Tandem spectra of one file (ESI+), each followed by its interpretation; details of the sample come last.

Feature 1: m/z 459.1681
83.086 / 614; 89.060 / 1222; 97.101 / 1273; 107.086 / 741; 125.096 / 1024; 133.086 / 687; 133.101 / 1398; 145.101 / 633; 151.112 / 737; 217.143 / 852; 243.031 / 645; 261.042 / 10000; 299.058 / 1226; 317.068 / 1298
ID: By mass alone: 151.112 C10H15O+, 145.101 C11H13+, 133.101 C10H13+, 133.086 C6H13O3+, 125.096 C8H13O+, 107.086 C8H11+, 97.101 C7H13+, 89.060 C4H9O2+, 83.086 C6H11+. Ranked ion formulas (unconfirmed): C21H31O9S+ (96% of fragment height). tR 4.4 min.

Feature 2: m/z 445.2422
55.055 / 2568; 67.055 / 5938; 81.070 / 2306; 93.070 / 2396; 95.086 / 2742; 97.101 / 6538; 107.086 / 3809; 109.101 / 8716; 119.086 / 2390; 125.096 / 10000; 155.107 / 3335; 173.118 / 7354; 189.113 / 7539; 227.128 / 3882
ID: Likely formula C22H36O9 ([M+H]+, ion C22H37O9+). (p = 0.71). tR 4.4 min.
Peak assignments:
  m/z 227.128 C12H19O4+
  m/z 189.113 C9H17O4+
  m/z 173.118 C9H17O3+
  m/z 155.107 C9H15O2+
  m/z 125.096 C8H13O+
  m/z 119.086 C9H11+
  m/z 109.101 C8H13+
  m/z 107.086 C8H11+
  m/z 97.101 C7H13+
  m/z 95.086 C7H11+
  m/z 93.070 C7H9+
  m/z 81.070 C6H9+
  m/z 67.055 C5H7+
  m/z 55.055 C4H7+

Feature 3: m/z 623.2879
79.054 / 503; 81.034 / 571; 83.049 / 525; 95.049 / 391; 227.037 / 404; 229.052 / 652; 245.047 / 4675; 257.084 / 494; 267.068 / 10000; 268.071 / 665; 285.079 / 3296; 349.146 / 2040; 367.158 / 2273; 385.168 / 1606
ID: By mass alone: 83.049 C5H7O+, 81.034 C5H5O+, 79.054 C6H7+. tR 4.4 min.

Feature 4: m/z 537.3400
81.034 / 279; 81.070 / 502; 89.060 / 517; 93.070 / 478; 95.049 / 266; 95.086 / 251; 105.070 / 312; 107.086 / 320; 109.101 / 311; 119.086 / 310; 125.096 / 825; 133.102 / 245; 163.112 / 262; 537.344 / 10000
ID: Ranked ion formulas (unconfirmed): C30H49O8+ (92% of fragment height). Under C30H49O8+: main product ions: 163.112 C11H15O+, 133.102 C10H13+, 125.096 C8H13O+, 119.086 C9H11+, 109.101 C8H13+, 107.086 C8H11+, 105.070 C8H9+, 95.086 C7H11+, 95.049 C6H7O+, 93.070 C7H9+, 81.070 C6H9+, 81.034 C5H5O+. tR 4.4 min.

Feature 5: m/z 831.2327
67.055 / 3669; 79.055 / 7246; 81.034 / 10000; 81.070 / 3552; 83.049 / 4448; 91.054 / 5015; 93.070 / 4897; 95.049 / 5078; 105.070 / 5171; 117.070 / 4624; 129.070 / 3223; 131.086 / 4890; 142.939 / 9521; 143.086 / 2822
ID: By mass alone: 143.086 C11H11+, 131.086 C10H11+, 129.070 C10H9+, 117.070 C9H9+, 105.070 C8H9+, 95.049 C6H7O+, 93.070 C7H9+, 91.054 C7H7+, 83.049 C5H7O+, 81.070 C6H9+, 81.034 C5H5O+, 79.055 C6H7+, 67.055 C5H7+. tR 4.4 min.

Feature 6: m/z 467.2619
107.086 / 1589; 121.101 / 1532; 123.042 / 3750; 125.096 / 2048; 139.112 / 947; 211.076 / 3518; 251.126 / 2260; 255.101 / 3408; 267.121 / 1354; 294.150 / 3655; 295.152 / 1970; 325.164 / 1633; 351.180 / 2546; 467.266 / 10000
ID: By mass alone: 139.112 C9H15O+, 125.096 C8H13O+, 121.101 C9H13+, 107.086 C8H11+. tR 4.4 min.

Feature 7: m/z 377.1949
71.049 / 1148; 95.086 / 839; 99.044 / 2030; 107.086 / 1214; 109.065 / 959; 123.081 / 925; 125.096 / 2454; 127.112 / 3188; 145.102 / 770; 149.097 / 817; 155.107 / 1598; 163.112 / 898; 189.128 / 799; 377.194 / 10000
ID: Tentative composition C19H30NaO6+. This ion alone may not settle the call. (p = 0.75). tR 4.4 min.
Peak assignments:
  m/z 377.194 C19H30NaO6+ precursor
  m/z 189.128 C13H17O+
  m/z 163.112 C11H15O+
  m/z 155.107 C9H15O2+
  m/z 149.097 C10H13O+
  m/z 145.102 C11H13+
  m/z 127.112 C8H15O+
  m/z 125.096 C8H13O+
  m/z 123.081 C8H11O+
  m/z 109.065 C7H9O+
  m/z 107.086 C8H11+
  m/z 99.044 C5H7O2+
  m/z 95.086 C7H11+
  m/z 71.049 C4H7O+

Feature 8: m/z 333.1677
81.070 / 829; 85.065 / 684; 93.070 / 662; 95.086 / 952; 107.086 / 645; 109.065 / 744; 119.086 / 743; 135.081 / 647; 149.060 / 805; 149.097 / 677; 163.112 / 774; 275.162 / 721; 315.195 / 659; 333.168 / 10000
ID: Likely formula C17H26O5 ([M+Na]+, ion C17H26NaO5+). (p = 0.75). tR 4.4 min.
Peak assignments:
  m/z 333.168 C17H26NaO5+ precursor
  m/z 275.162 C15H24NaO3+ (C2H2O2 lost)
  m/z 163.112 C11H15O+
  m/z 149.097 C10H13O+
  m/z 149.060 C9H9O2+
  m/z 135.081 C9H11O+
  m/z 119.086 C9H11+
  m/z 109.065 C7H9O+
  m/z 107.086 C8H11+
  m/z 95.086 C7H11+
  m/z 93.070 C7H9+
  m/z 85.065 C5H9O+
  m/z 81.070 C6H9+

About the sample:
MS platform: Q Exactive
Run type: blank
Method: C18 RP-UHPLC Q Exactive positive
Project: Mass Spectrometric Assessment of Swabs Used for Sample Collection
